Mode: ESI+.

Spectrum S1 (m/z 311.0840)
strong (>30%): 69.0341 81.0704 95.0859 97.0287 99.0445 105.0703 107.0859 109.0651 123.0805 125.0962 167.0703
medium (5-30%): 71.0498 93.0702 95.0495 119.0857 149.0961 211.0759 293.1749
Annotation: By mass alone: 119.0857 C9H11+, 107.0859 C8H11+, 105.0703 C8H9+, 95.0859 C7H11+, 93.0702 C7H9+, 81.0704 C6H9+, 71.0498 C4H7O+, 69.0341 C4H5O+. Tentative formulas, best first: C18H16O3P+ (96% of fragment height). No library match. Elutes at 3.2 min.

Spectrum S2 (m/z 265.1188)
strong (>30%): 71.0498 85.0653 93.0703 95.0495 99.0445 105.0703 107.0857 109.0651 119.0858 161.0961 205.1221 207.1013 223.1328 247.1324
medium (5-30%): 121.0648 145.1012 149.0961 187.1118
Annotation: Likely Phenylacetylglutamine, NC(=O)CCC(NC(=O)Cc1ccccc1)C(=O)O (C13H16N2O4, [M+H]+). This scan alone may not settle the call. Elutes at 3.2 min.
Peak assignments: m/z 207.1013 C12H15O3+; m/z 161.0961 C11H13O+; m/z 149.0961 C10H13O+; m/z 145.1012 C11H13+; m/z 121.0648 C8H9O+; m/z 119.0858 C9H11+; m/z 109.0651 C7H9O+; m/z 107.0857 C8H11+; m/z 105.0703 C8H9+; m/z 99.0445 C5H7O2+; m/z 95.0495 C6H7O+; m/z 93.0703 C7H9+; m/z 85.0653 C5H9O+; m/z 71.0498 C4H7O+
Ranked candidates for C13H16N2O4 [M+H]+: Phenylacetylglutamine, NC(=O)CCC(NC(=O)Cc1ccccc1)C(=O)O 0.75; other 0.25

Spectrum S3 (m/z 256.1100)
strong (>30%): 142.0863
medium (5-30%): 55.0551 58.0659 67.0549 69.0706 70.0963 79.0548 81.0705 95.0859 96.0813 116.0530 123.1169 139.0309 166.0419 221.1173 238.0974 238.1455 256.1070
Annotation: Likely formula C13H18ClNO2 ([M+H]+, ion C13H19ClNO2+). Elutes at 3.2 min.
Peak assignments: m/z 166.0419 C9H9ClN+; m/z 142.0863 C7H12NO2+; m/z 139.0309 C8H8Cl+; m/z 123.1169 C9H15+; m/z 96.0813 C6H10N+; m/z 95.0859 C7H11+; m/z 81.0705 C6H9+; m/z 79.0548 C6H7+; m/z 69.0706 C5H9+; m/z 67.0549 C5H7+; m/z 58.0659 C3H8N+; m/z 55.0551 C4H7+
Ranked candidates for C13H18ClNO2 [M+H]+: hydroxybupropion, CC(NC(C)(C)CO)C(=O)c1cccc(Cl)c1 0.14; Radafaxine, CC1NC(C)(C)COC1(O)c1cccc(Cl)c1 0.13; other 0.73

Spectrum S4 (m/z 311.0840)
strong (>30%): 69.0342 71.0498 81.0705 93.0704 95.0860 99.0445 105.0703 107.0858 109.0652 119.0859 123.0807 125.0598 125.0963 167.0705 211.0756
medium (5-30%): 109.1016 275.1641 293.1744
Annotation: By mass alone: 119.0859 C9H11+, 109.1016 C8H13+, 107.0858 C8H11+, 105.0703 C8H9+, 95.0860 C7H11+, 93.0704 C7H9+, 81.0705 C6H9+, 71.0498 C4H7O+, 69.0342 C4H5O+. Tentative formulas, best first: C18H16O3P+ (91% of fragment height); C19H16ClO2+ (86% of fragment height). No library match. Elutes at 3.2 min.

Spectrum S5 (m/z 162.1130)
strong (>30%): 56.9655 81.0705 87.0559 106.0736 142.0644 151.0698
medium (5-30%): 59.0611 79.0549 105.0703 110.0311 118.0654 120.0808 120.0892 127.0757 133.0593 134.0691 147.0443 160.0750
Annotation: Best ion formula, uncertain: C7H16NO3+. Some main peaks are unassigned, so the spectrum may be mixed. Elutes at 3.2 min.

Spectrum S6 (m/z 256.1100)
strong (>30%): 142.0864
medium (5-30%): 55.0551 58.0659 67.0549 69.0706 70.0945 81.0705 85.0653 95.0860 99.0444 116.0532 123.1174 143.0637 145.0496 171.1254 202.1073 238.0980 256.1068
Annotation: Likely formula C13H18ClNO2 ([M+H]+, ion C13H19ClNO2+). This scan alone may not settle the call. Elutes at 3.2 min.
Peak assignments: m/z 238.0980 C13H17ClNO+; m/z 142.0864 C7H12NO2+; m/z 123.1174 C9H15+; m/z 99.0444 C5H7O2+; m/z 95.0860 C7H11+; m/z 85.0653 C5H9O+; m/z 81.0705 C6H9+; m/z 69.0706 C5H9+; m/z 67.0549 C5H7+; m/z 58.0659 C3H8N+; m/z 55.0551 C4H7+
Ranked candidates for C13H18ClNO2 [M+H]+: hydroxybupropion, CC(NC(C)(C)CO)C(=O)c1cccc(Cl)c1 0.10; Radafaxine, CC1NC(C)(C)COC1(O)c1cccc(Cl)c1 0.09; other 0.81

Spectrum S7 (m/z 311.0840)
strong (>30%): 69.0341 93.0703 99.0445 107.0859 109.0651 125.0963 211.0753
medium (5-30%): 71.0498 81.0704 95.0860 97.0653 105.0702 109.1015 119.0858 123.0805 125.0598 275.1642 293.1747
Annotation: By mass alone: 119.0858 C9H11+, 109.1015 C8H13+, 107.0859 C8H11+, 105.0702 C8H9+, 95.0860 C7H11+, 93.0703 C7H9+, 81.0704 C6H9+, 71.0498 C4H7O+, 69.0341 C4H5O+. Tentative formulas, best first: C19H16ClO2+ (88% of fragment height); C18H16O3P+ (88% of fragment height). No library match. Elutes at 3.2 min.

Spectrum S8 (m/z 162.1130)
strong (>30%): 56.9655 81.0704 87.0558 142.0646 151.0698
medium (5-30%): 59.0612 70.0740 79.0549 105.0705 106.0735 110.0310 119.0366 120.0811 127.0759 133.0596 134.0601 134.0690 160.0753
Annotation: Best ion formula, uncertain: C7H16NO3+. Some main peaks are unassigned, so the spectrum may be mixed. Elutes at 3.2 min.

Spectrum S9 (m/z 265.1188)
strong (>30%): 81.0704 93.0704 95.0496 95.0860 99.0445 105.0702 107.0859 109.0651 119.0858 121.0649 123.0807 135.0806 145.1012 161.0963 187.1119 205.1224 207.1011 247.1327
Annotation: Likely Phenylacetylglutamine, NC(=O)CCC(NC(=O)Cc1ccccc1)C(=O)O (C13H16N2O4, [M+H]+). This scan alone may not settle the call. Elutes at 3.3 min.
Peak assignments: m/z 207.1011 C12H15O3+; m/z 161.0963 C11H13O+; m/z 145.1012 C11H13+; m/z 135.0806 C9H11O+; m/z 123.0807 C8H11O+; m/z 121.0649 C8H9O+; m/z 119.0858 C9H11+; m/z 109.0651 C7H9O+; m/z 107.0859 C8H11+; m/z 105.0702 C8H9+; m/z 99.0445 C5H7O2+; m/z 95.0860 C7H11+; m/z 95.0496 C6H7O+; m/z 93.0704 C7H9+; m/z 81.0704 C6H9+
Ranked candidates for C13H16N2O4 [M+H]+: Phenylacetylglutamine, NC(=O)CCC(NC(=O)Cc1ccccc1)C(=O)O 0.73; (2-phenylacetyl) (2S)-2,5-diamino-5-oxopentanoate, NC(=O)CCC(N)C(=O)OC(=O)Cc1ccccc1 0.04; other 0.23

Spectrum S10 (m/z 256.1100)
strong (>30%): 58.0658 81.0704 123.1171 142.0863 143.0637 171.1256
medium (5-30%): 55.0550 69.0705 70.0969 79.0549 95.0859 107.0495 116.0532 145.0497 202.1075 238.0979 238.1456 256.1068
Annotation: Likely formula C13H18ClNO2 ([M+H]+, ion C13H19ClNO2+). This scan alone may not settle the call. Elutes at 3.3 min.
Peak assignments: m/z 238.0979 C13H17ClNO+; m/z 142.0863 C7H12NO2+; m/z 123.1171 C9H15+; m/z 107.0495 C7H7O+; m/z 95.0859 C7H11+; m/z 81.0704 C6H9+; m/z 79.0549 C6H7+; m/z 69.0705 C5H9+; m/z 58.0658 C3H8N+; m/z 55.0550 C4H7+
Ranked candidates for C13H18ClNO2 [M+H]+: hydroxybupropion, CC(NC(C)(C)CO)C(=O)c1cccc(Cl)c1 0.10; Radafaxine, CC1NC(C)(C)COC1(O)c1cccc(Cl)c1 0.09; other 0.81

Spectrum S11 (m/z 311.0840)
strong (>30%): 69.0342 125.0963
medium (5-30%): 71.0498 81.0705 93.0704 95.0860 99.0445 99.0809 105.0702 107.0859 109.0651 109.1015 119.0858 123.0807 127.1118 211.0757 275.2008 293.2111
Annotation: By mass alone: 119.0858 C9H11+, 109.1015 C8H13+, 107.0859 C8H11+, 105.0702 C8H9+, 95.0860 C7H11+, 93.0704 C7H9+, 81.0705 C6H9+, 71.0498 C4H7O+, 69.0342 C4H5O+. Tentative formulas, best first: C18H16O3P+ (91% of fragment height); C19H16ClO2+ (91% of fragment height). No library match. Elutes at 3.3 min.

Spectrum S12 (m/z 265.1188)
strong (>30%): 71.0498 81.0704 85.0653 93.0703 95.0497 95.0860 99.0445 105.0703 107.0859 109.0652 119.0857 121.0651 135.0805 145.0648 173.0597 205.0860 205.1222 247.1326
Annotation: Likely Phenylacetylglutamine, NC(=O)CCC(NC(=O)Cc1ccccc1)C(=O)O (C13H16N2O4, [M+H]+). This scan alone may not settle the call. Elutes at 3.3 min.
Peak assignments: m/z 205.0860 C12H13O3+; m/z 173.0597 C11H9O2+; m/z 145.0648 C10H9O+; m/z 135.0805 C9H11O+; m/z 121.0651 C8H9O+; m/z 119.0857 C9H11+; m/z 109.0652 C7H9O+; m/z 107.0859 C8H11+; m/z 105.0703 C8H9+; m/z 99.0445 C5H7O2+; m/z 95.0860 C7H11+; m/z 95.0497 C6H7O+; m/z 93.0703 C7H9+; m/z 85.0653 C5H9O+; m/z 81.0704 C6H9+; m/z 71.0498 C4H7O+
Ranked candidates for C13H16N2O4 [M+H]+: Phenylacetylglutamine, NC(=O)CCC(NC(=O)Cc1ccccc1)C(=O)O 0.75; other 0.25

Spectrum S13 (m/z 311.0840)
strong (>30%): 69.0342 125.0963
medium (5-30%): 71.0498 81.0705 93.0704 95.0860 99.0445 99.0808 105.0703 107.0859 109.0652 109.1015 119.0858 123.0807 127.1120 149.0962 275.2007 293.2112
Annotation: By mass alone: 119.0858 C9H11+, 109.1015 C8H13+, 107.0859 C8H11+, 105.0703 C8H9+, 95.0860 C7H11+, 93.0704 C7H9+, 81.0705 C6H9+, 71.0498 C4H7O+, 69.0342 C4H5O+. Tentative formulas, best first: C19H16ClO2+ (87% of fragment height); C18H16O3P+ (87% of fragment height). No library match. Elutes at 3.3 min.

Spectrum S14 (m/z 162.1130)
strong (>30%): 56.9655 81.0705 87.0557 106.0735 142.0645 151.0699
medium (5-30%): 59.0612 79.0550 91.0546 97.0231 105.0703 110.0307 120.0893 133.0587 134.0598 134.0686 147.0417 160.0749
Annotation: Best ion formula, uncertain: C7H16NO3+. Some main peaks are unassigned, so the spectrum may be mixed. Elutes at 3.3 min.

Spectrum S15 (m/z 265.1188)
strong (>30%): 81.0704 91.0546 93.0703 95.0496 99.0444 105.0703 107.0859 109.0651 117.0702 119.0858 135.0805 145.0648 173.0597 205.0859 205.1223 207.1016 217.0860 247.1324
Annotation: Likely Phenylacetylglutamine, NC(=O)CCC(NC(=O)Cc1ccccc1)C(=O)O (C13H16N2O4, [M+H]+). This scan alone may not settle the call. Elutes at 3.3 min.
Peak assignments: m/z 207.1016 C12H15O3+; m/z 205.0859 C12H13O3+; m/z 173.0597 C11H9O2+; m/z 145.0648 C10H9O+; m/z 135.0805 C9H11O+; m/z 119.0858 C9H11+; m/z 117.0702 C9H9+; m/z 109.0651 C7H9O+; m/z 107.0859 C8H11+; m/z 105.0703 C8H9+; m/z 99.0444 C5H7O2+; m/z 95.0496 C6H7O+; m/z 93.0703 C7H9+; m/z 91.0546 C7H7+ benzyl/tropylium; m/z 81.0704 C6H9+
Ranked candidates for C13H16N2O4 [M+H]+: Phenylacetylglutamine, NC(=O)CCC(NC(=O)Cc1ccccc1)C(=O)O 0.75; other 0.25

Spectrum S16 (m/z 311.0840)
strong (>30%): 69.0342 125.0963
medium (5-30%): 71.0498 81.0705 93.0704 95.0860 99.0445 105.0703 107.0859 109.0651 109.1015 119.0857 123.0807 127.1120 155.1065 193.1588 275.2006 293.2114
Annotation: By mass alone: 119.0857 C9H11+, 109.1015 C8H13+, 107.0859 C8H11+, 105.0703 C8H9+, 95.0860 C7H11+, 93.0704 C7H9+, 81.0705 C6H9+, 71.0498 C4H7O+, 69.0342 C4H5O+. Tentative formulas, best first: C18H16O3P+ (86% of fragment height); C19H16ClO2+ (86% of fragment height). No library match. Elutes at 3.3 min.

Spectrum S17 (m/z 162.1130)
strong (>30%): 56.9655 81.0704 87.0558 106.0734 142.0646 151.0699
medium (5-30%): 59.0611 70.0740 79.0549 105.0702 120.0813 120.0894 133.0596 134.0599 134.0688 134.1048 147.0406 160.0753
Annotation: Best ion formula, uncertain: C7H16NO3+. Some main peaks are unassigned, so the spectrum may be mixed. Elutes at 3.3 min.

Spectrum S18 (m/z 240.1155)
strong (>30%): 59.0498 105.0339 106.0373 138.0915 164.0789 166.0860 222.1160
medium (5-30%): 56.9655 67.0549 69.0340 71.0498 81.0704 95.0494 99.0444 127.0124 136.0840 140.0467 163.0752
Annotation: By mass alone: 81.0704 C6H9+, 71.0498 C4H7O+, 67.0549 C5H7+, 59.0498 C3H7O+. Formula: undetermined. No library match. Elutes at 3.3 min.

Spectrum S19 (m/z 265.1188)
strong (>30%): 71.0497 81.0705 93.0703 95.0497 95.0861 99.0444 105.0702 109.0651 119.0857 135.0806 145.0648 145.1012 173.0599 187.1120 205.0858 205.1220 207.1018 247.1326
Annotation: Likely Phenylacetylglutamine, NC(=O)CCC(NC(=O)Cc1ccccc1)C(=O)O (C13H16N2O4, [M+H]+). This scan alone may not settle the call. Elutes at 3.3 min.
Peak assignments: m/z 207.1018 C12H15O3+; m/z 205.0858 C12H13O3+; m/z 173.0599 C11H9O2+; m/z 145.1012 C11H13+; m/z 145.0648 C10H9O+; m/z 135.0806 C9H11O+; m/z 119.0857 C9H11+; m/z 109.0651 C7H9O+; m/z 105.0702 C8H9+; m/z 99.0444 C5H7O2+; m/z 95.0861 C7H11+; m/z 95.0497 C6H7O+; m/z 93.0703 C7H9+; m/z 81.0705 C6H9+; m/z 71.0497 C4H7O+
Ranked candidates for C13H16N2O4 [M+H]+: Phenylacetylglutamine, NC(=O)CCC(NC(=O)Cc1ccccc1)C(=O)O 0.75; other 0.25

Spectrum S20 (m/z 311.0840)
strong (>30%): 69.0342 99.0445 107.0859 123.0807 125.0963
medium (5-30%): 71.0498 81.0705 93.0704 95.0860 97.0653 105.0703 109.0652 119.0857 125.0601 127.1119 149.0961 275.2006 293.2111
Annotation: By mass alone: 119.0857 C9H11+, 107.0859 C8H11+, 105.0703 C8H9+, 95.0860 C7H11+, 93.0704 C7H9+, 81.0705 C6H9+, 71.0498 C4H7O+, 69.0342 C4H5O+. Tentative formulas, best first: C18H16O3P+ (91% of fragment height); C19H16ClO2+ (91% of fragment height). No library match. Elutes at 3.3 min.

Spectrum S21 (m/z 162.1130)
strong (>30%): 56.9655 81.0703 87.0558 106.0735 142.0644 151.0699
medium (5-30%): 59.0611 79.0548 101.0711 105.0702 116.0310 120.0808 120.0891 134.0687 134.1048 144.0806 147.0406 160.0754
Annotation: Best ion formula, uncertain: C7H16NO3+. Some main peaks are unassigned, so the spectrum may be mixed. Elutes at 3.3 min.

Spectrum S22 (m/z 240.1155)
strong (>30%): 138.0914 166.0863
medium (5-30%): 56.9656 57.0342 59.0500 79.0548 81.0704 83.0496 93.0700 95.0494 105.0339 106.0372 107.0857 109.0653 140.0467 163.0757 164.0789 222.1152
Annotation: By mass alone: 107.0857 C8H11+, 93.0700 C7H9+, 81.0704 C6H9+, 79.0548 C6H7+, 59.0500 C3H7O+, 57.0342 C3H5O+. Formula: undetermined. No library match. Elutes at 3.3 min.

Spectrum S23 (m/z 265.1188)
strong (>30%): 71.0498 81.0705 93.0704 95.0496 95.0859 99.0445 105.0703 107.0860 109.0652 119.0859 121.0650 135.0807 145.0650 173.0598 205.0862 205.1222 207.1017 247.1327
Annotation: Likely Phenylacetylglutamine, NC(=O)CCC(NC(=O)Cc1ccccc1)C(=O)O (C13H16N2O4, [M+H]+). Likely class: Carboxylic acids and derivatives. This scan alone may not settle the call. Elutes at 3.3 min.
Peak assignments: m/z 207.1017 C12H15O3+; m/z 205.0862 C12H13O3+; m/z 173.0598 C11H9O2+; m/z 145.0650 C10H9O+; m/z 135.0807 C9H11O+; m/z 121.0650 C8H9O+; m/z 119.0859 C9H11+; m/z 109.0652 C7H9O+; m/z 107.0860 C8H11+; m/z 105.0703 C8H9+; m/z 99.0445 C5H7O2+; m/z 95.0859 C7H11+; m/z 95.0496 C6H7O+; m/z 93.0704 C7H9+; m/z 81.0705 C6H9+; m/z 71.0498 C4H7O+
Ranked candidates for C13H16N2O4 [M+H]+: Phenylacetylglutamine, NC(=O)CCC(NC(=O)Cc1ccccc1)C(=O)O 0.75; other 0.25

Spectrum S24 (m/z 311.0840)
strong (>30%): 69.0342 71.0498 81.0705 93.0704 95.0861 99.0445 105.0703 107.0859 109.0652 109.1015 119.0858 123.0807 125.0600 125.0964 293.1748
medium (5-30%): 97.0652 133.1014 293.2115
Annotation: By mass alone: 119.0858 C9H11+, 109.1015 C8H13+, 107.0859 C8H11+, 105.0703 C8H9+, 95.0861 C7H11+, 93.0704 C7H9+, 81.0705 C6H9+, 71.0498 C4H7O+, 69.0342 C4H5O+. Tentative formulas, best first: C18H16O3P+ (91% of fragment height); C19H16ClO2+ (91% of fragment height). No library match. Elutes at 3.3 min.

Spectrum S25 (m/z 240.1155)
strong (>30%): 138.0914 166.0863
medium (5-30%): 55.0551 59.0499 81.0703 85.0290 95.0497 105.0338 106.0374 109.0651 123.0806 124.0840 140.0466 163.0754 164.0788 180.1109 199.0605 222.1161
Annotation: By mass alone: 81.0703 C6H9+, 59.0499 C3H7O+, 55.0551 C4H7+. Formula: undetermined. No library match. Elutes at 3.3 min.

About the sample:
Source given for the study: chemicals
Acquired on: Q Exactive Plus
Study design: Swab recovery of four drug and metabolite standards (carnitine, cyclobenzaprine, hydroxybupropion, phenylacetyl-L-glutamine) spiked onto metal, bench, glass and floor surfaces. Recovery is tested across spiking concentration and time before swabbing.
Setting: Metal surface
Material: cyclobenzaprine
Dose: 0.00005 uM
Time: 10080 min
Title: Swabbing Project Massive Documents data
Keywords: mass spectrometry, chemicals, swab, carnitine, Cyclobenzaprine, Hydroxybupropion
